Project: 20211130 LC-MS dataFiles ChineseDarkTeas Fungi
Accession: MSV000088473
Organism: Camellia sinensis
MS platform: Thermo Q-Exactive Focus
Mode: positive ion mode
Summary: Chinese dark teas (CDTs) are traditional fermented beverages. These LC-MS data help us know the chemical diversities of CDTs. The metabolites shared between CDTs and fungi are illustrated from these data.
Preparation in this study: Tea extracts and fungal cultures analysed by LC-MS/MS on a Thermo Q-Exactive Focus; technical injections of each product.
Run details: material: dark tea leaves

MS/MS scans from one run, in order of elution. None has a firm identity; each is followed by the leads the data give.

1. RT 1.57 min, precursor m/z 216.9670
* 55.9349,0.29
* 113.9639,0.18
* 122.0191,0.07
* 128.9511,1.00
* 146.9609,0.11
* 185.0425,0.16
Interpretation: Likely inorganic or metal-containing ion.

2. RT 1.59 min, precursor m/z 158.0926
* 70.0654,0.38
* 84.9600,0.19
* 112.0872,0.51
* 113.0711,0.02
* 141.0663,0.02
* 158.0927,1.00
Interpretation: Ion C6H12N3O2+, likely [M+H]+ of C6H11N3O2; structure open. Class: Carboxylic acids and derivatives.
Peak assignments: 158.0927: C6H12N3O2+ precursor; 141.0663: C6H9N2O2+; 113.0711: C5H9N2O+; 112.0872: C5H10N3+; 70.0654: C4H8N+
Structure candidates for C6H11N3O2 [M+H]+, most likely first: NC1=NCCCC(C(=O)O)N1 (0.10); 2-amino-5-(cyanoamino)pentanoic acid, N#CNCCCC(N)C(=O)O (0.04); something else (0.86)

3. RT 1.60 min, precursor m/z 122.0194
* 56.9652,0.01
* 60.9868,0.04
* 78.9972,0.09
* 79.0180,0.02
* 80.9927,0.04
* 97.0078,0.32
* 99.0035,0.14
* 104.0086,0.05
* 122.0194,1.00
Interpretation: Losses from the precursor: H2O to 104.0086.

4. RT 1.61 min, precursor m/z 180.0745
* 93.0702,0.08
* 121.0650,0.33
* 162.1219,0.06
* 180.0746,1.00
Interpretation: Ion formula C6H11N3NaO2+; adduct and structure open. Another ion of the same compound would help confirm this.

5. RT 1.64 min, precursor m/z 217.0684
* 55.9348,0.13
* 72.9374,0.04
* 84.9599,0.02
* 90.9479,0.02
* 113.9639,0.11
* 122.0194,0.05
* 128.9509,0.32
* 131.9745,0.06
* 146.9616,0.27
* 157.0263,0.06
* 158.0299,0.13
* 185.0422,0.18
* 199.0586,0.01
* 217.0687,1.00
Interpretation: Likely inorganic or metal-containing ion.

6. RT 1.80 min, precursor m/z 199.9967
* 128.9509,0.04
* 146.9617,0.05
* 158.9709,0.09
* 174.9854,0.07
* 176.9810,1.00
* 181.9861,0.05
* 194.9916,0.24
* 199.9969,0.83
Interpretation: Likely inorganic or metal-containing ion.

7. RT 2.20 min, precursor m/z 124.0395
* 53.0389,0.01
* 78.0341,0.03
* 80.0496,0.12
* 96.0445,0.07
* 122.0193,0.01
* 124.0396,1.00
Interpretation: [M+H]+ of C6H5NO2, probably nicotinic acid, O=C(O)c1cccnc1. Class: Pyridines and derivatives.
Peak assignments: 124.0396: C6H6NO2+ precursor; 96.0445: C5H6NO+; 80.0496: C5H6N+; 78.0341: C5H4N+; 53.0389: C4H5+
Structure candidates for C6H5NO2 [M+H]+, most likely first: nicotinic acid, O=C(O)c1cccnc1 (0.74); Isonicotinic acid, O=C(O)c1ccncc1 (0.07); 1,4-dihydrofuro[3,4-b]pyrrol-6-one, O=C1OCc2cc[nH]c21 (0.03); something else (0.16)

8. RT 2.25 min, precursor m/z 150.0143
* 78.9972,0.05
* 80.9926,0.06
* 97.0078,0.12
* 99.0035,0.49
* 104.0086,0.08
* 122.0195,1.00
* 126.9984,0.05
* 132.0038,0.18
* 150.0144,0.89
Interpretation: Losses from the precursor: H2O to 132.0038, CO to 122.0195.
